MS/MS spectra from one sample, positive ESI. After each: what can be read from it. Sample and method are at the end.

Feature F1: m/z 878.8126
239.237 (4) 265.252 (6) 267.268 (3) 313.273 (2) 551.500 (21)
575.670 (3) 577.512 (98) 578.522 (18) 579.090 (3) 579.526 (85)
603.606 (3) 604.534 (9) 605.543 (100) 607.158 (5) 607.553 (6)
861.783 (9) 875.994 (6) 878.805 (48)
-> Ion formula C55H108NO6+; adduct and structure open. A better scan would help confirm this. (p = 0.98). It comes off at 649 s.
Peak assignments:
265.252 = C18H33O+
577.512 = C36H67NO4+•
605.543 = C38H71NO4+•

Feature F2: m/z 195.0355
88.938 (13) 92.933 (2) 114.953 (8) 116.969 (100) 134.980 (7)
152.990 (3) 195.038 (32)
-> Likely inorganic or metal-containing ion. (p = 0.80). It comes off at 658 s.

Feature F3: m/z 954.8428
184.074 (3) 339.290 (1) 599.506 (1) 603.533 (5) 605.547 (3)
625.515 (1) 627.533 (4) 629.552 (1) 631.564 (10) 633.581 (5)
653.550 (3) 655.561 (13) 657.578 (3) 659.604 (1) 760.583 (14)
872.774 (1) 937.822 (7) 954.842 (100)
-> Ion formula probably C59H113NNaO6+. This ion alone may not settle the call. (p = 0.89). It comes off at 652 s.
Peak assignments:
599.506 = C37H68NaO4+
605.547 = C37H74NaO4+
625.515 = C39H70NaO4+
627.533 = C39H72NaO4+
653.550 = C41H74NaO4+
655.561 = C41H76NaO4+
657.578 = C41H78NaO4+
659.604 = C43H79O4+
937.822 = C59H110NaO6+ loss of NH3
954.842 = C59H113NNaO6+ (precursor)

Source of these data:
Sample origin: Mus musculus
Sample metadata: time: 36 weeks of age; genotype: wild type; method: QTOF positive mode; treatment: control diet; material: sciatic nerve; strain: BTBR
Title: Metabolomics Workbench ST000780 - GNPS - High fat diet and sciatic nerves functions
